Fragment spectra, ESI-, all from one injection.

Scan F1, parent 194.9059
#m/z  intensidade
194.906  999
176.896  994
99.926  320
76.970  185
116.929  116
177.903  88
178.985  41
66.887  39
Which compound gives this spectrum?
Likely inorganic or metal-containing ion. Confidence 0.80. Retention 839 s. CE 77.

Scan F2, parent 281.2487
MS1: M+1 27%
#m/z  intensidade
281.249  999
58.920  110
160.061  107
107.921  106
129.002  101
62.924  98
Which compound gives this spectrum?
Ion formula C18H33O2-; adduct and structure open. Retention 840 s. CE 77.

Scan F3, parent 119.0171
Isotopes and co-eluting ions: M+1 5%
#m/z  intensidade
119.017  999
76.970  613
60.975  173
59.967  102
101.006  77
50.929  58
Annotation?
Tentative composition C4H7O2S-. Likely class: Sulfonyls. Confidence 0.51. Retention 840 s. CE 77.
Annotated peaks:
  60.975: CHOS- loss of C3H6O
  76.970: CHO2S- loss of C3H6
  101.006: C4H5OS- loss of H2O
  119.017: C4H7O2S- (precursor)

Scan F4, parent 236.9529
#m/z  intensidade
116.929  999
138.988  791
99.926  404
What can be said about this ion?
Likely inorganic or metal-containing ion. Confidence 0.80. The spectrum may be mixed. Retention 840 s. CE 77.

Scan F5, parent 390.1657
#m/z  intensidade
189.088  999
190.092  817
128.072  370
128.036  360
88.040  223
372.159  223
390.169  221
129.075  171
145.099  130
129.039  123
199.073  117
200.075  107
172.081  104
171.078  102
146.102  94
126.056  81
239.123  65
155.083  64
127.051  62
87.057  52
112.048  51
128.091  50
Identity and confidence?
No confident match or formula. The spectrum may be mixed. Retention 842 s. CE 77.

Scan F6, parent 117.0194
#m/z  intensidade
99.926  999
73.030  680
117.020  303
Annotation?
Ion formula C4H5O4-; adduct and structure open. The spectrum may be mixed. Retention 842 s. CE 77.

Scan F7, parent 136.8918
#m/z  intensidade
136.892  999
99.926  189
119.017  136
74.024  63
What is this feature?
Likely inorganic or metal-containing ion. A better scan would help confirm this. Confidence 0.78. The spectrum may be mixed. Retention 842 s. CE 77.

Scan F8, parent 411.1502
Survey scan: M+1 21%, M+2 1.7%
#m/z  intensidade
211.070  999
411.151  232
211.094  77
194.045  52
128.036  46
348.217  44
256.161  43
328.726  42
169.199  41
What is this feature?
Likely alanyl-gamma-glutamyl-meso-diaminopimelic acid, CC(N)C(=O)NC(CCC(=O)NC(CCCC(N)C(=O)O)C(=O)O)C(=O)O or a close isomer (C15H26N4O8, [M+Na-2H]-). Another ion of the same compound would help confirm this. Confidence 0.70. Retention 842 s. CE 77.
Annotated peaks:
  128.036: C5H6NO3-
  211.070: C7H12N2NaO4-
  211.094: C6H15N2O6-
  411.151: C15H24N4NaO8- (precursor)

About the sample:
Source: Escherichia coli
Mass spectrometer: Thermo Orbitrap Exploris 240
Sample metadata: time: 0 h; material: bacterial cell pellet; treatment: untreated growth control; strain: clinical isolate
Project: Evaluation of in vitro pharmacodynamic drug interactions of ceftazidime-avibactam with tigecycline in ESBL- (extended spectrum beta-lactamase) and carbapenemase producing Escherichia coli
